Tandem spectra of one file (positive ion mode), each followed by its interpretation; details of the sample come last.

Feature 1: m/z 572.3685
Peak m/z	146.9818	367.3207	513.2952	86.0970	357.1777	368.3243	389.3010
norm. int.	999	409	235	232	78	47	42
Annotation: Likely the lipid PC O-20:1 (C28H56NO7P, [M+Na]+). (p = 0.89). It comes off at 31.8 min.
Peak formulas, by exact mass: m/z 86.0970 C5H12N+; m/z 146.9818 C2H5NaO4P+; m/z 367.3207 C23H43O3+; m/z 513.2952 C25H47NaO7P+ (C3H9N lost)

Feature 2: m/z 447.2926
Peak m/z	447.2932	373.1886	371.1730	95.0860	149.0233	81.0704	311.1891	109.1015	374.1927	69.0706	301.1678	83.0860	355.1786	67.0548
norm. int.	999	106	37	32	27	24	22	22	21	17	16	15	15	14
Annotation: Ion formula C21H44NaO8+; adduct and structure open. Another ion of the same compound would help confirm this. It comes off at 31.8 min.

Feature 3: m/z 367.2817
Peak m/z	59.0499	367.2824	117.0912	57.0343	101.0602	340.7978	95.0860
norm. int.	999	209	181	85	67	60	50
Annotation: C20H40NaO4+; most likely C20H40O4 as [M+Na]+. No structure assigned. (p = 0.81). It comes off at 31.8 min.
Peak formulas, by exact mass: m/z 57.0343 C3H5O+; m/z 59.0499 C3H7O+; m/z 95.0860 C7H11+; m/z 101.0602 C5H9O2+; m/z 117.0912 C6H13O2+; m/z 367.2824 C20H40NaO4+ (precursor)

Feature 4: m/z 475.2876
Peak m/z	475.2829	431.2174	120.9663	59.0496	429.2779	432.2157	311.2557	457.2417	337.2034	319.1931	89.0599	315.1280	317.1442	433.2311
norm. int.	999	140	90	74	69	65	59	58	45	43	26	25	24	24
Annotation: Low-mass fragments fit 89.0599 C4H9O2+, 59.0496 C3H7O+. No formula scored well. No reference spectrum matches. It comes off at 31.8 min.

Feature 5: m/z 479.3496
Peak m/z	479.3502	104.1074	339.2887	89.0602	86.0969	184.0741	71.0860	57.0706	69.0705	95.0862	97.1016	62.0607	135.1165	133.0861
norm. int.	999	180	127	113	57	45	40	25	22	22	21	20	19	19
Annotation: Low-mass fragments fit 133.0861 C6H13O3+, 104.1074 C5H14NO+, 97.1016 C7H13+, 95.0862 C7H11+, 89.0602 C4H9O2+, 86.0969 C5H12N+, 71.0860 C5H11+, 69.0705 C5H9+, 62.0607 C2H8NO+, 57.0706 C4H9+. No formula scored well. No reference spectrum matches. It comes off at 31.8 min.

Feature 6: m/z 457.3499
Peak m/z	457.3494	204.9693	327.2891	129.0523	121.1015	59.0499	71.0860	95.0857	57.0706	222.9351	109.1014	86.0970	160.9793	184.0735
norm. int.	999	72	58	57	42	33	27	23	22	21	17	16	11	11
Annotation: Low-mass fragments fit 121.1015 C9H13+, 109.1014 C8H13+, 95.0857 C7H11+, 86.0970 C5H12N+, 71.0860 C5H11+, 57.0706 C4H9+. No formula scored well. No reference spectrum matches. It comes off at 31.8 min.

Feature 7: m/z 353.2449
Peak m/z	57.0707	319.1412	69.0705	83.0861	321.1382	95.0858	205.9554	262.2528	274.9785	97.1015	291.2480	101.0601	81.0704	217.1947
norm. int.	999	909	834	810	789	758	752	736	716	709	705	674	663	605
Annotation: Low-mass fragments fit 101.0601 C5H9O2+, 97.1015 C7H13+, 95.0858 C7H11+, 83.0861 C6H11+, 81.0704 C6H9+, 69.0705 C5H9+. No formula scored well. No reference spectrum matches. It comes off at 31.9 min.

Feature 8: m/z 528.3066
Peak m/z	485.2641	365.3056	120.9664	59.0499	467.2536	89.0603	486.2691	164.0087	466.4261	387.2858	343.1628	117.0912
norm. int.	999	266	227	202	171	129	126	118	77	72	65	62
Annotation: A weak lead: LPE 20:2, C25H48NO7P, [M+Na]+. (p = 0.64). It comes off at 31.9 min.
Peak formulas, by exact mass: m/z 59.0499 C3H7O+; m/z 117.0912 C6H13O2+; m/z 164.0087 C2H8NNaO4P+; m/z 365.3056 C23H41O3+; m/z 467.2536 C23H41NaO6P+ (C2H7NO lost); m/z 485.2641 C23H43NaO7P+ (C2H5N lost)

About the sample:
Organism: Bathymodiolus azoricus
Acquired on: Q Exactive
Preparation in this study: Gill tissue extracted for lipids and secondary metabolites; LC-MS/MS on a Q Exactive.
Material: gill tissue
Title: Bathymodiolus comp
